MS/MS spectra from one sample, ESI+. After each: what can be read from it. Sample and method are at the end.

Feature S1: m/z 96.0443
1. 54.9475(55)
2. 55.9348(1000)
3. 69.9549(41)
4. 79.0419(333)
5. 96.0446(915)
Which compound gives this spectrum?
C5H6NO+; most likely C5H5NO as [M+H]+. No structure assigned.

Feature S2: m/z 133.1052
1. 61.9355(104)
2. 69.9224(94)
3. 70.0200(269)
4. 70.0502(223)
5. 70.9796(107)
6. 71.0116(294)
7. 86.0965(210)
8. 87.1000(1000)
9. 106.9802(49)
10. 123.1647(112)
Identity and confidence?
Mass differences fit CH2O2 to 87.1000. No formula scored well. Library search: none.

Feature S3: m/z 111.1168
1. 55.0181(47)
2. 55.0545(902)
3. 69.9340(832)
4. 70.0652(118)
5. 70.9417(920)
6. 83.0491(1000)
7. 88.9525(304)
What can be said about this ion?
Mass differences fit C4H8 to 55.0545. Fragments with one fitting formula: 55.0545 C4H7+. No formula scored well. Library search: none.

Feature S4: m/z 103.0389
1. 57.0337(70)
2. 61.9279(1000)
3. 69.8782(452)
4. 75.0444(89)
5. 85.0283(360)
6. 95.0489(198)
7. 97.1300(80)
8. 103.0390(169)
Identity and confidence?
The ion is C4H7O3+. Much of the strong signal is not assigned to this ion.

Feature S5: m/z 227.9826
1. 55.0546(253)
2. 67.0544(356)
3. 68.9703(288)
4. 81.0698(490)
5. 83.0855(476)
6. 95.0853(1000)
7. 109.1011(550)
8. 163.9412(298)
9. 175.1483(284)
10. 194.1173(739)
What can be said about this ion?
No formula scored well. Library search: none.

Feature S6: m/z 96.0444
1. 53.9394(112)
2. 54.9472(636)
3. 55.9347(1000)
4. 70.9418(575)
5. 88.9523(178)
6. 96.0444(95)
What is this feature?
Ion formula probably C5H6NO+. This spectrum alone may not be enough to confirm it. Much of the strong signal is not assigned to this ion.

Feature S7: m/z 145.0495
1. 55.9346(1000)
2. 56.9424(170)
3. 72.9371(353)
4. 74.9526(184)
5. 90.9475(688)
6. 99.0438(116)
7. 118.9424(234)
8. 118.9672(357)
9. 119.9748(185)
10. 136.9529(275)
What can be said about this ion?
Ion formula probably C6H9O4+. This spectrum alone may not be enough to confirm it. Much of the strong signal is not assigned to this ion.

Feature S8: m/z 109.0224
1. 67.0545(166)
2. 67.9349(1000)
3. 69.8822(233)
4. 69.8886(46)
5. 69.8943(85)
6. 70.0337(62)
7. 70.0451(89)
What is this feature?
Likely inorganic or metal-containing ion.

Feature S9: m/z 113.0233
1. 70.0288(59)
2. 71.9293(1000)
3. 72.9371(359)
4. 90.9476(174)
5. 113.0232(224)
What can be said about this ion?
Ion formula probably C5H5O3+. This spectrum alone may not be enough to confirm it. Much of the strong signal is not assigned to this ion.

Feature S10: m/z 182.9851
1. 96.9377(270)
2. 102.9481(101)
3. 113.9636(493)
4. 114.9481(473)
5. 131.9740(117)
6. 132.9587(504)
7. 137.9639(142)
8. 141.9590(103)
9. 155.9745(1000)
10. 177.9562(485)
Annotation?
Likely inorganic or metal-containing ion.

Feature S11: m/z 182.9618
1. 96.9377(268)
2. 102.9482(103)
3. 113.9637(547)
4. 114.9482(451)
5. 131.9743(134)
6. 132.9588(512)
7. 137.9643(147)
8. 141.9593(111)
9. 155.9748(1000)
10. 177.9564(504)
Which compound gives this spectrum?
Likely inorganic or metal-containing ion.

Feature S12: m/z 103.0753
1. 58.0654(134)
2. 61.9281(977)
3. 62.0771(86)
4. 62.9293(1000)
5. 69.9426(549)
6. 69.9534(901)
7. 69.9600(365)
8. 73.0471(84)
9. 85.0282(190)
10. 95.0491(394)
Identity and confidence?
Ion formula probably C5H11O2+. Much of the strong signal is not assigned to this ion.

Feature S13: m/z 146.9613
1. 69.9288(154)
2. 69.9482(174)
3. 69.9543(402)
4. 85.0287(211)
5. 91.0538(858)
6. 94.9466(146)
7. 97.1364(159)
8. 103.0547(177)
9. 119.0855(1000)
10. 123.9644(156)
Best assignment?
No formula scored well. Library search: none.

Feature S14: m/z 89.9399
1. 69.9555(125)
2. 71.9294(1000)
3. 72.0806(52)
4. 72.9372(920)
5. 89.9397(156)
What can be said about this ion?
Likely inorganic or metal-containing ion.

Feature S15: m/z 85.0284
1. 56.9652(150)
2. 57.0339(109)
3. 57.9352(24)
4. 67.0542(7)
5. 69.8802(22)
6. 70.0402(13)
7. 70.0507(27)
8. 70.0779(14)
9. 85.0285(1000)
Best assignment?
The ion is C4H5O2+.
